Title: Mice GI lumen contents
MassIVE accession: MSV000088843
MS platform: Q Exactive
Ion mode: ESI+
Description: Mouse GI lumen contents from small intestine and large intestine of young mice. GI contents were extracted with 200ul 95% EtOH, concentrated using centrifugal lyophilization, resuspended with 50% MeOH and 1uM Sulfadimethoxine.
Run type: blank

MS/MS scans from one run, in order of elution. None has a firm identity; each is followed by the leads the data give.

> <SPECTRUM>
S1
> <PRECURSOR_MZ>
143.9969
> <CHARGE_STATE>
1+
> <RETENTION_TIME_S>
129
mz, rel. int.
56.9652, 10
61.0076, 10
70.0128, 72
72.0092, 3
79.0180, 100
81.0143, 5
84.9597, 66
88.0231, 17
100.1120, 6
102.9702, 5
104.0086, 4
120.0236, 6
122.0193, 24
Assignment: Low-mass fragments fit 79.0180 C5H3O+. Formula: undetermined. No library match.

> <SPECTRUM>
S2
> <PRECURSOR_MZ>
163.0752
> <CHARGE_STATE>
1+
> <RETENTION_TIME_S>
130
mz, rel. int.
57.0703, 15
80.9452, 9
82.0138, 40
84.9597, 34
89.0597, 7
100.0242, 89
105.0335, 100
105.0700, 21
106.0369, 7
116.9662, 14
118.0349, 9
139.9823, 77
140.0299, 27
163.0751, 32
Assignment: Ion formula probably C10H11O2+. Some main peaks are unassigned, so the spectrum may be mixed.

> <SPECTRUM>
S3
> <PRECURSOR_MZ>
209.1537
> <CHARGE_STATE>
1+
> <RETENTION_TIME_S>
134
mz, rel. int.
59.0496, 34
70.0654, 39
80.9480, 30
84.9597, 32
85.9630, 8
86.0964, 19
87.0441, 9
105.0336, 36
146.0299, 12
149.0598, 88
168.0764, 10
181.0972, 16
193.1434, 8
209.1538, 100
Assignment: Low-mass fragments fit 87.0441 C4H7O2+, 86.0964 C5H12N+, 59.0496 C3H7O+. Formula: undetermined. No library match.

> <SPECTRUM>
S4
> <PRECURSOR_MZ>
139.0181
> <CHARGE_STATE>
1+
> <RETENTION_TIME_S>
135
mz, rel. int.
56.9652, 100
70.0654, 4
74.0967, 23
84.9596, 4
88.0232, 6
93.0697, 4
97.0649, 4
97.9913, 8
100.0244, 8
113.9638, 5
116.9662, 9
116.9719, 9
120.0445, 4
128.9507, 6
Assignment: Likely inorganic or metal-containing ion.

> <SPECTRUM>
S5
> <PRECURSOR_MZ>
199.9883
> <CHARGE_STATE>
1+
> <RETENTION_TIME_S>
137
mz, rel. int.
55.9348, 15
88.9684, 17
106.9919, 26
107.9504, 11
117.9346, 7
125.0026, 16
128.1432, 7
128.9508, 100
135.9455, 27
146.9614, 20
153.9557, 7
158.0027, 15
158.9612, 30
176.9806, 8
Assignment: Likely inorganic or metal-containing ion.

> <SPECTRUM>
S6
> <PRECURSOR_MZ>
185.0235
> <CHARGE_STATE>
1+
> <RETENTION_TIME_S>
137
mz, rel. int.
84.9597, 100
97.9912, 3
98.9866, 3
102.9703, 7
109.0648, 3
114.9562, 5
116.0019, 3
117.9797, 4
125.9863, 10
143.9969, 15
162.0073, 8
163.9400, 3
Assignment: Likely inorganic or metal-containing ion. A better scan would help confirm this.

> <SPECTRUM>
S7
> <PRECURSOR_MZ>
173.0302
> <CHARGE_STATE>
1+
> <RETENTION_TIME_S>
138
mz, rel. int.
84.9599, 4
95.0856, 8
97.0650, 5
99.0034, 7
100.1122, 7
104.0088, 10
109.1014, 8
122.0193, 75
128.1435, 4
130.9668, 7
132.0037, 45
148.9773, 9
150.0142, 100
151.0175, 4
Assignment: Formula: undetermined. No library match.

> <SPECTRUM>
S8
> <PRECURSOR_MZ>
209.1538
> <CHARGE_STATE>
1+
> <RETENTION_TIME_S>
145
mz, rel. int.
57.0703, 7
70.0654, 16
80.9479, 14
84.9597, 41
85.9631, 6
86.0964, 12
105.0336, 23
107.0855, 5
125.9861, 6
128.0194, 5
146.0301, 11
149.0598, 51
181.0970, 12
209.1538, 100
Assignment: Low-mass fragments fit 107.0855 C8H11+, 86.0964 C5H12N+, 57.0703 C4H9+. Formula: undetermined. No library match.

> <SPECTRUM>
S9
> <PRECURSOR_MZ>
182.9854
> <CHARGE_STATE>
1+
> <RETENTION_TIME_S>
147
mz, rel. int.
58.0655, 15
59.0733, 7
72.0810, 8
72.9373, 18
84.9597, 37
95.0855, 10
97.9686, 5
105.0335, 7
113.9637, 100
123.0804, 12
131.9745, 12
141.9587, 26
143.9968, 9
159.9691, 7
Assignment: Likely inorganic or metal-containing ion.

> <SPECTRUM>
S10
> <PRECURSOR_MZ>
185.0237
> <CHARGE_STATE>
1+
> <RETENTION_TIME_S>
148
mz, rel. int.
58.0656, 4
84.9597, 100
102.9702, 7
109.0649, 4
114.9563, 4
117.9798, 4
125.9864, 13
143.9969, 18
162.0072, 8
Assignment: Likely inorganic or metal-containing ion. A better scan would help confirm this.

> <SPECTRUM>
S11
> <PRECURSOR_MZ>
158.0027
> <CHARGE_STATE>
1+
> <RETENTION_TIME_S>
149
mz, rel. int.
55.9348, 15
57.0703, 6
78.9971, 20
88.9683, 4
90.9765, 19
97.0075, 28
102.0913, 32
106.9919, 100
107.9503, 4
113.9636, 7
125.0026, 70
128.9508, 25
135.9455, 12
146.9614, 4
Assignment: Formula: undetermined. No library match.

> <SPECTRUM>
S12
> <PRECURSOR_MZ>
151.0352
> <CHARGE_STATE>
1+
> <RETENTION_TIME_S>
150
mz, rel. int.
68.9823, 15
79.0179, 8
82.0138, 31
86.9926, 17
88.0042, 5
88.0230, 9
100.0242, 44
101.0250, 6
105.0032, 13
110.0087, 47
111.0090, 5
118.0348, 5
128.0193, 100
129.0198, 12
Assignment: Likely magnesium adduct ion: MgC5H7N2O2+.

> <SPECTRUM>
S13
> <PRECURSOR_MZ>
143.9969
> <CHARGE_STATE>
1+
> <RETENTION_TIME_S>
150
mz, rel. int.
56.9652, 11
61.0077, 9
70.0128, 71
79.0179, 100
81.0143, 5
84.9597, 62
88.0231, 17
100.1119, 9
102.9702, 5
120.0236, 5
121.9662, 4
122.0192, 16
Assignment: Likely inorganic or metal-containing ion. A better scan would help confirm this.

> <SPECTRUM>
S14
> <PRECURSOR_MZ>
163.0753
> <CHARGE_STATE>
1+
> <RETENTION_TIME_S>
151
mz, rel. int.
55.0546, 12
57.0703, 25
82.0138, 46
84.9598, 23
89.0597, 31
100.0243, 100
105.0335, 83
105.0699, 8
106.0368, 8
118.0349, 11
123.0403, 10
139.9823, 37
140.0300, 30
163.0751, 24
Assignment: The ion is C10H11O2+. Some main peaks are unassigned, so the spectrum may be mixed.

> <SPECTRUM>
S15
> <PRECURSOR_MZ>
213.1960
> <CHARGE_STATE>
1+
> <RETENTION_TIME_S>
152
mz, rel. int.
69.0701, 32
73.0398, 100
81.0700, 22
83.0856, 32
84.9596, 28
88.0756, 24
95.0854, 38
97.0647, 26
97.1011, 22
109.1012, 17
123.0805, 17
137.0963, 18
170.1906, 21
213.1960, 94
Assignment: Ion C12H25N2O+, likely [M+H]+ of C12H24N2O; structure open.
Peak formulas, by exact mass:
- 213.1960 C12H25N2O+ (precursor)
- 170.1906 C11H24N+
- 109.1012 C8H13+
- 97.1011 C7H13+
- 97.0647 C6H9O+
- 95.0854 C7H11+
- 88.0756 C4H10NO+
- 83.0856 C6H11+
- 81.0700 C6H9+
- 73.0398 C2H5N2O+
- 69.0701 C5H9+
Structure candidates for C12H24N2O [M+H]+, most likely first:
- C=CCCCCCCCCCNC(N)=O (in silico), p=0.20
- other, p=0.80

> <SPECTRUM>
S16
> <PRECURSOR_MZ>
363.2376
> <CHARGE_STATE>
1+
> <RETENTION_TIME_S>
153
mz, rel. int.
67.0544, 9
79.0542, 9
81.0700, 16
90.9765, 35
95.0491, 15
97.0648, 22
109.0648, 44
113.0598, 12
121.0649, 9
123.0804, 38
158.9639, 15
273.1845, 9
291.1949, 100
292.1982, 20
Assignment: Ion C18H35O7+, likely [M+H]+ of C18H34O7; structure open.
Peak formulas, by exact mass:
- 291.1949 C18H27O3+
- 273.1845 C18H25O2+
- 123.0804 C8H11O+
- 121.0649 C8H9O+
- 113.0598 C6H9O2+
- 109.0648 C7H9O+
- 97.0648 C6H9O+
- 95.0491 C6H7O+
- 81.0700 C6H9+
- 79.0542 C6H7+
- 67.0544 C5H7+

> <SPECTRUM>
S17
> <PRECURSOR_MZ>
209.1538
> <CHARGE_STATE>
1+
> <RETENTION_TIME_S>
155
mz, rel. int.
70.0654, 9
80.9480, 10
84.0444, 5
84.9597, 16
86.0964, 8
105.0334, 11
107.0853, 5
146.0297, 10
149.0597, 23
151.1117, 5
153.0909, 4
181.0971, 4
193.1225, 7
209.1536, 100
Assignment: Losses from the precursor: C4H8 to 153.0909. Low-mass fragments fit 151.1117 C10H15O+, 107.0853 C8H11+, 86.0964 C5H12N+. Formula: undetermined. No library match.

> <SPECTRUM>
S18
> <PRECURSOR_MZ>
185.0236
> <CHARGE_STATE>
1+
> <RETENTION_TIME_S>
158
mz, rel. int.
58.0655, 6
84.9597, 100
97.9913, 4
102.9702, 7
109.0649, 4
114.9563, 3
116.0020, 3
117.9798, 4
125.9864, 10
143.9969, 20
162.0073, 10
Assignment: Likely inorganic or metal-containing ion. A better scan would help confirm this.

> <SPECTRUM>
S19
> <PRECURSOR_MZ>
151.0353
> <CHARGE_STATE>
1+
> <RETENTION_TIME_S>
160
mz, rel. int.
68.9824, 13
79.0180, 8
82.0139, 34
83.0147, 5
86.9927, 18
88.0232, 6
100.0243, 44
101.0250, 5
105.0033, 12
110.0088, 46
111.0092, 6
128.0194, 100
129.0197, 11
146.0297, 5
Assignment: Likely magnesium adduct ion: MgC5H7N2O2+.

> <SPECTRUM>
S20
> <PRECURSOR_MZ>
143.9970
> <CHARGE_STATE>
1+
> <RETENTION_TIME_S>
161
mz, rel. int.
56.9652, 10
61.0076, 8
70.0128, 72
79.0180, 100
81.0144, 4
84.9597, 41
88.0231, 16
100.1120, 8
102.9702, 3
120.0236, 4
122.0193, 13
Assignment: Likely inorganic or metal-containing ion. A better scan would help confirm this.

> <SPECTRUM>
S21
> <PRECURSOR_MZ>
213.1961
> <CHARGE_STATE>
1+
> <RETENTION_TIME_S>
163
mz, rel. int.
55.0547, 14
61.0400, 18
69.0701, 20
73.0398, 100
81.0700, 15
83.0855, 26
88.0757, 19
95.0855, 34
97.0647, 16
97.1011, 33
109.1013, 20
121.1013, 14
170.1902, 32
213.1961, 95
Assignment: Losses from the precursor: HNCO to 170.1902. Candidate ion formulas, none certain: C12H25N2O+ (84% of fragment height). Top candidate: [M+H]+ of C12H24N2O. If C12H25N2O+: peaks explained: 170.1902 C11H24N+, 109.1013 C8H13+, 97.1011 C7H13+, 97.0647 C6H9O+, 95.0855 C7H11+, 88.0757 C4H10NO+, 83.0855 C6H11+, 81.0700 C6H9+, 73.0398 C2H5N2O+, 69.0701 C5H9+, 55.0547 C4H7+. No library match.

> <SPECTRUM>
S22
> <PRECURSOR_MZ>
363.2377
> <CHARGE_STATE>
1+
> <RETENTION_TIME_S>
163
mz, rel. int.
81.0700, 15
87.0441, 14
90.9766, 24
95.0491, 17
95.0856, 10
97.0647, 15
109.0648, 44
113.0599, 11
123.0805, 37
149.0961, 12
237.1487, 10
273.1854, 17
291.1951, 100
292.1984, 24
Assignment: Ion C18H35O7+, likely [M+H]+ of C18H34O7; structure open.
Peak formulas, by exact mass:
- 291.1951 C18H27O3+
- 273.1854 C18H25O2+
- 149.0961 C10H13O+
- 123.0805 C8H11O+
- 113.0599 C6H9O2+
- 109.0648 C7H9O+
- 97.0647 C6H9O+
- 95.0856 C7H11+
- 95.0491 C6H7O+
- 87.0441 C4H7O2+
- 81.0700 C6H9+

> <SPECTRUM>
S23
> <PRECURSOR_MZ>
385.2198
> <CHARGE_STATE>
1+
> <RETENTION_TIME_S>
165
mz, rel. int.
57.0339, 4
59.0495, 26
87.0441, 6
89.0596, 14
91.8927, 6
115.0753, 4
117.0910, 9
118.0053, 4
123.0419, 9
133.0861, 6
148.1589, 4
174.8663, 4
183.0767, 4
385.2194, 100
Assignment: Ion C18H34NaO7+, likely [M+Na]+ of C18H34O7; structure open. This ion alone may not settle the call.
Peak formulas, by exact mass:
- 385.2194 C18H34NaO7+ (precursor)
- 133.0861 C6H13O3+
- 123.0419 C5H8NaO2+
- 117.0910 C6H13O2+
- 115.0753 C6H11O2+
- 89.0596 C4H9O2+
- 87.0441 C4H7O2+
- 59.0495 C3H7O+
- 57.0339 C3H5O+

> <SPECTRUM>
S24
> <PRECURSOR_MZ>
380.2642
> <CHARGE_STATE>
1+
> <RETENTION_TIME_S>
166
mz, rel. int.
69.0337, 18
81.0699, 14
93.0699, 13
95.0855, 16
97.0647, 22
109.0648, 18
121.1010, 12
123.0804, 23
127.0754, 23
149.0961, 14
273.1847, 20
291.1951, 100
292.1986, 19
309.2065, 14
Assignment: Ion C18H38NO7+, likely [M+NH4]+ of C18H34O7; structure open.
Peak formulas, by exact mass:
- 309.2065 C18H29O4+
- 291.1951 C18H27O3+
- 149.0961 C10H13O+
- 127.0754 C7H11O2+
- 123.0804 C8H11O+
- 109.0648 C7H9O+
- 97.0647 C6H9O+
- 95.0855 C7H11+
- 93.0699 C7H9+
- 81.0699 C6H9+
- 69.0337 C4H5O+

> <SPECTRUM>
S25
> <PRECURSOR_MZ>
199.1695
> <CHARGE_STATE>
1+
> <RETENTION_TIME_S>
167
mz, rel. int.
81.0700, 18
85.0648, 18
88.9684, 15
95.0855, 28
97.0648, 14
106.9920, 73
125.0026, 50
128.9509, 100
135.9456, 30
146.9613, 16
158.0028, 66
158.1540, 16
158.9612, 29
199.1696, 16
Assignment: Ion C12H23O2+, likely [M+H]+ of C12H22O2; structure open. Some main peaks are unassigned, so the spectrum may be mixed.

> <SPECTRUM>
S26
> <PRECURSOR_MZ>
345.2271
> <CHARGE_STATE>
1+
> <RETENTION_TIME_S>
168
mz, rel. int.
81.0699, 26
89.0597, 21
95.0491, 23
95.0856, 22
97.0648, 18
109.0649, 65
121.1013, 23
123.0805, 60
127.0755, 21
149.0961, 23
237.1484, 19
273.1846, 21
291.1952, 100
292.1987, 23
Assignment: [M+H]+ of C18H32O6; a weak lead is delta14-9-PhytoF, CCC(O)C=CC(O)C1CC(O)C(CCCCCCCC(=O)O)O1 or something close to it.
Peak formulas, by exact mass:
- 291.1952 C18H27O3+
- 273.1846 C18H25O2+
- 149.0961 C10H13O+
- 127.0755 C7H11O2+
- 123.0805 C8H11O+
- 109.0649 C7H9O+
- 97.0648 C6H9O+
- 95.0856 C7H11+
- 95.0491 C6H7O+
- 89.0597 C4H9O2+
- 81.0699 C6H9+
Structure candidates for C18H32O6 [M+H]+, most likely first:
- delta14-9-PhytoF, CCC(O)C=CC(O)C1CC(O)C(CCCCCCCC(=O)O)O1, p=0.10
- delta14-10-PhytoF, CCC(O)C=CC1OC(C(O)CCCCCCCC(=O)O)CC1O, p=0.05
- FA 18:2+4O, CCC(O)C1CC(O)C(C=CC(O)CCCCCCCC(=O)O)O1, p=0.04
- delta10-13-PhytoF, CCC1OC(C(O)C=CC(O)CCCCCCCC(=O)O)CC1O, p=0.03
- other, p=0.78

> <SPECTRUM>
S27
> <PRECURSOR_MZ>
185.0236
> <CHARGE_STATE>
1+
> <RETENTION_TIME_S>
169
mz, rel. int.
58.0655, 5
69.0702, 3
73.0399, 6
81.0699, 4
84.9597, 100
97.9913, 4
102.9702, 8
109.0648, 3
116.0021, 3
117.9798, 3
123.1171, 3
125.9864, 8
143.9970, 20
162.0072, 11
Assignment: Likely inorganic or metal-containing ion. A better scan would help confirm this.

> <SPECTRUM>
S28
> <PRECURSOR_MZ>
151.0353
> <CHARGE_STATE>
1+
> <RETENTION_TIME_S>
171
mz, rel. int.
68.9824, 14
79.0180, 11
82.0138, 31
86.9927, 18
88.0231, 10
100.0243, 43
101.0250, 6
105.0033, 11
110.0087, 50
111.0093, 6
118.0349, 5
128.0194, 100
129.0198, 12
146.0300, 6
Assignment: Likely magnesium adduct ion: MgC5H7N2O2+.

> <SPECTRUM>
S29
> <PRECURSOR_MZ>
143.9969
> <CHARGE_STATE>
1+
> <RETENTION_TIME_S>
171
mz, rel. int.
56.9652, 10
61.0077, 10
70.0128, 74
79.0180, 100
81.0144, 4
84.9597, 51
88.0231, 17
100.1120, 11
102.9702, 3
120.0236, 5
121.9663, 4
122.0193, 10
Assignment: Likely inorganic or metal-containing ion. A better scan would help confirm this.
